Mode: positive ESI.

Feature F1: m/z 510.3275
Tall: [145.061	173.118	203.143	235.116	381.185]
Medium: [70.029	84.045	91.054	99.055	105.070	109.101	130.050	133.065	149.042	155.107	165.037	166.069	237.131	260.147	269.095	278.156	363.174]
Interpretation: Composition C24H48NO10+; not identified further. This scan alone may not settle the call. Retention 9.5 min.

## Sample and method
Species: Solanum lycopersicum
MS platform: Q Exactive
Extract: methanol-water (1:1)
Method: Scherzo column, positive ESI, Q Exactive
Material: Skin
Data set: Tomato Endophyte Positive Mode
